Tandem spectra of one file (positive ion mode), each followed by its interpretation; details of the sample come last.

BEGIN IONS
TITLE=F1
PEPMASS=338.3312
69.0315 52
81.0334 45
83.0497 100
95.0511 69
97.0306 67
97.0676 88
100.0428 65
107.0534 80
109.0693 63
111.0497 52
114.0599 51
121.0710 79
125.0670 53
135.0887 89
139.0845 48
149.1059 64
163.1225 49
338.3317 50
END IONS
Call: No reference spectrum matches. Formula: undetermined. Fragments with one fitting formula: 83.0497 C5H7O+, 81.0334 C5H5O+. RT 6.8 min.

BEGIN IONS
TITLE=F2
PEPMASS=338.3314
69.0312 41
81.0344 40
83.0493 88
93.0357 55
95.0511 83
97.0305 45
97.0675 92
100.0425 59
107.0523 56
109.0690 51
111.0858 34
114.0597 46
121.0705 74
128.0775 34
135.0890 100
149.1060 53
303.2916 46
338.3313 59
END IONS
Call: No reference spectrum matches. Formula: undetermined. Fragments with one fitting formula: 83.0493 C5H7O+. RT 6.8 min.

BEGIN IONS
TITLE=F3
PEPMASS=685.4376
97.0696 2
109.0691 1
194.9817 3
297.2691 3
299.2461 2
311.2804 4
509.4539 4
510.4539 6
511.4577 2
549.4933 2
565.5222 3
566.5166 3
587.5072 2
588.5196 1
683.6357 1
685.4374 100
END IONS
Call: Ion formula probably C37H67O7P2+. This scan alone may not settle the call. RT 7.1 min.

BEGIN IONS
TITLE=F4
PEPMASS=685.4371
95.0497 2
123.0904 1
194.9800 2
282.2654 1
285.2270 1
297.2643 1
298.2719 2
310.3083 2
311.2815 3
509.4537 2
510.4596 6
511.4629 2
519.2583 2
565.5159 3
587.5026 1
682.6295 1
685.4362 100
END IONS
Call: Ion formula probably C37H67O7P2+. This scan alone may not settle the call. RT 7.1 min.

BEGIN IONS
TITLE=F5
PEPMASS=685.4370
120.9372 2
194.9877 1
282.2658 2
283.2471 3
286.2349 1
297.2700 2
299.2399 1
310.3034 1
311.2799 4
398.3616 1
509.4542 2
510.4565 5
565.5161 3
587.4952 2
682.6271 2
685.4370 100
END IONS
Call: Ion formula probably C37H67O7P2+. This scan alone may not settle the call. RT 7.2 min.

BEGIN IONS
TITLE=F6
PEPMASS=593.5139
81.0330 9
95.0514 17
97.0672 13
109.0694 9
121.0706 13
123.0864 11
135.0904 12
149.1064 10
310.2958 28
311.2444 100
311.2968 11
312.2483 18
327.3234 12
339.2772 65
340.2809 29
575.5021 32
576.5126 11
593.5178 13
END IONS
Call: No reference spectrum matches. Formula: undetermined. Neutral losses: H2O to 575.5021. Fragments with one fitting formula: 81.0330 C5H5O+. RT 7.3 min.

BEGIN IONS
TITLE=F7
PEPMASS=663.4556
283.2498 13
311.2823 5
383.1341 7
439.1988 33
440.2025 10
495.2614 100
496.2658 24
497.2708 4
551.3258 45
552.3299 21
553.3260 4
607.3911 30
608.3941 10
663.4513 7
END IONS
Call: Composition C42H64O4P+; not identified further. This scan alone may not settle the call. RT 7.3 min.

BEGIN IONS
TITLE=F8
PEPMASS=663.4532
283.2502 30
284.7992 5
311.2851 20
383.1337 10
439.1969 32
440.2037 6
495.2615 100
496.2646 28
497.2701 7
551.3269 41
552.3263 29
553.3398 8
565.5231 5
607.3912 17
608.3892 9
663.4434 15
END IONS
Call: Composition C42H64O4P+; not identified further. This scan alone may not settle the call. RT 7.5 min.

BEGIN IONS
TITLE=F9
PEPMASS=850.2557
167.0325 8
223.0449 21 C7H11O8+
225.0281 9
281.0373 8
284.9944 19 C3H9O15+
285.9948 7
299.0478 30
300.0516 9
355.0602 100
356.0598 26
357.0593 14 C18H13O8+
359.0190 35
360.0190 11 C12H10NO12+
361.0195 7 C16H9O10+
371.0920 23 C23H15O5+
372.0891 15
373.0751 7
429.0830 20 C21H17O10+
END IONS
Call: Ion formula probably C42H44NO18+. This ion alone may not settle the call. Estimated probability 0.78. RT 7.7 min.

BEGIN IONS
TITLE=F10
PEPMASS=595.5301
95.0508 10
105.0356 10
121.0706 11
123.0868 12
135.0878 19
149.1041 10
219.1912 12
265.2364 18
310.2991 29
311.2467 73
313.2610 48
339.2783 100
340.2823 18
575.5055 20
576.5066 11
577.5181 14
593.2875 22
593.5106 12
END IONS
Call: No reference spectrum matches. Formula: undetermined. Neutral losses: H2O to 577.5181. RT 7.8 min.

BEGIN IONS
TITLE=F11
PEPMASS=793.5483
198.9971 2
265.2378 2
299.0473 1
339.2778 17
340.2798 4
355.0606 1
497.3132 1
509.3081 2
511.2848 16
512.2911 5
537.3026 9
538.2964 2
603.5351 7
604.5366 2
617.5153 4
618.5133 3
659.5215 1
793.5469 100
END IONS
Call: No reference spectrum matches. Formula: undetermined. Neutral losses: C6H8O6 to 617.5153. RT 7.9 min.

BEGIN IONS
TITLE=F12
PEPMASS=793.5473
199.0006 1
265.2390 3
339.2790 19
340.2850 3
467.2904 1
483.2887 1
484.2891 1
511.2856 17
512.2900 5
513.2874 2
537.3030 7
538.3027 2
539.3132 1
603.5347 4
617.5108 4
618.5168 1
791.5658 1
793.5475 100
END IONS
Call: Ion formula probably C43H78NaO11+. This scan alone may not settle the call. RT 7.9 min.

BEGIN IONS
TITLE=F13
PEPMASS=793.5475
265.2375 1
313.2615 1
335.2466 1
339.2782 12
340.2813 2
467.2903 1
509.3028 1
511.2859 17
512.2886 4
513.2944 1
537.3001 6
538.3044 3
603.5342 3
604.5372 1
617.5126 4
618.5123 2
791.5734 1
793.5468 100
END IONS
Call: Ion formula probably C43H78NaO11+. This scan alone may not settle the call. RT 8.0 min.

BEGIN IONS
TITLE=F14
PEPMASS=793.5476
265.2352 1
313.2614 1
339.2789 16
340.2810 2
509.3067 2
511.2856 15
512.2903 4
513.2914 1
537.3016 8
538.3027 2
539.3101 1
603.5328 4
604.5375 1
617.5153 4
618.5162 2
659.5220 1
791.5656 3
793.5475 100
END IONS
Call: Ion formula probably C43H78NaO11+. This scan alone may not settle the call. RT 8.0 min.

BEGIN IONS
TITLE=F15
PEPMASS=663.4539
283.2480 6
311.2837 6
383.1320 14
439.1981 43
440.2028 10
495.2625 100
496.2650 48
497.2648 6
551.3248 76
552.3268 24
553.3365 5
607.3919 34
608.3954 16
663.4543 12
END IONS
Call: Composition C42H64O4P+; not identified further. This scan alone may not settle the call. RT 8.3 min.

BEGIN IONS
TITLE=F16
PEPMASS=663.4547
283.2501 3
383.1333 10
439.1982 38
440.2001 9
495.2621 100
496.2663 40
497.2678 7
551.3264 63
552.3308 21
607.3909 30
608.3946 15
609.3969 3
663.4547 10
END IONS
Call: Composition C42H64O4P+; not identified further. This scan alone may not settle the call. RT 8.3 min.

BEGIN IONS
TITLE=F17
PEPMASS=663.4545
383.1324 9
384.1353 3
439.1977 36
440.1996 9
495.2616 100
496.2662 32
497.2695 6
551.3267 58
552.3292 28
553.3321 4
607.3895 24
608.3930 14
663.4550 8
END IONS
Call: Composition C42H64O4P+; not identified further. This scan alone may not settle the call. RT 8.3 min.

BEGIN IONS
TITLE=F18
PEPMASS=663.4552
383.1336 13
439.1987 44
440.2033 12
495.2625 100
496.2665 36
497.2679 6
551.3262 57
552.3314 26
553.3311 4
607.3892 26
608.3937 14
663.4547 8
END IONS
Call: Composition C42H64O4P+; not identified further. This scan alone may not settle the call. RT 8.4 min.

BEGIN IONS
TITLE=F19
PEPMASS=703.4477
194.9808 4
383.1416 4
439.1988 25
440.2008 4
495.2619 88 C28H41NaO4P+
496.2654 8
551.3277 100
552.3292 13
607.3914 85 C38H56O4P+ (loss of C4H9NaO)
608.3928 6
663.4564 63
664.4597 5
701.4092 14
END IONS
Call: Ion formula probably C42H65NaO5P+. Estimated probability 0.87. RT 8.4 min.

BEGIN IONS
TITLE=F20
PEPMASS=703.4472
194.9805 8
439.2005 16 C24H33NaO4P+
495.2631 95 C28H41NaO4P+
496.2693 5
551.3276 100
552.3352 6
607.3909 91 C38H56O4P+ (loss of C4H9NaO)
608.4015 7
663.4551 51 C42H64O4P+ (loss of HNaO)
664.4592 5
701.4122 12
END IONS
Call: Ion formula probably C42H65NaO5P+. Estimated probability 0.87. RT 8.4 min.

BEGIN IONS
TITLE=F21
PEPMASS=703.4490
194.9841 6
383.1307 3
439.1996 13 C24H33NaO4P+
495.2616 97
496.2686 8
551.3267 100
552.3286 5
607.3919 92 C38H56O4P+ (loss of C4H9NaO)
608.3912 6
663.4549 53 C42H64O4P+ (loss of HNaO)
701.4147 9
703.4526 3 C42H65NaO5P+ precursor
END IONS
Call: Ion formula probably C42H65NaO5P+. Estimated probability 0.87. RT 8.5 min.

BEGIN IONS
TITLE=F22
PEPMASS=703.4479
194.9824 7 C6H5NaO4P+
363.1653 4
439.1984 20
495.2631 88 C28H41NaO4P+
496.2711 8
551.3257 100 C32H49NaO4P+
552.3283 11
607.3912 97 C38H56O4P+ (loss of C4H9NaO)
608.3927 4
663.4552 52 C42H64O4P+ (loss of HNaO)
701.4075 15
END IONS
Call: Ion formula probably C42H65NaO5P+. Estimated probability 0.87. RT 8.5 min.

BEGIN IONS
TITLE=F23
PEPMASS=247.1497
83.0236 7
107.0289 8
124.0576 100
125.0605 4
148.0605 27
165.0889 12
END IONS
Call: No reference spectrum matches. Formula: undetermined. RT 8.5 min.

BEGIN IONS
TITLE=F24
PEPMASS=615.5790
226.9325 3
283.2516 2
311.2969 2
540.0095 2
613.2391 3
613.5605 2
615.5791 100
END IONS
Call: Ion formula probably C38H76N2NaO2+. This scan alone may not settle the call. RT 8.9 min.

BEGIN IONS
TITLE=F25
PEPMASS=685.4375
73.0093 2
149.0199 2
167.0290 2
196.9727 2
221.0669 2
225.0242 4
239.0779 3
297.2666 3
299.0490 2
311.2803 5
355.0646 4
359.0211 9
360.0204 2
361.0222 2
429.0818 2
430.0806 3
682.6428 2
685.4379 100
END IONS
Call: Composition C42H63NaO4P+; not identified further. This ion alone may not settle the call. RT 8.9 min.

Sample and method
Species named by the depositors: Skin microbe isolates
Acquired on: impact HD
This injection: medium: TSB; material: culture extract of skin isolate; extract: SPE HLB, 100% MeOH elution; setting: human skin isolate
Data set: Human Skin Microbiome Isolates
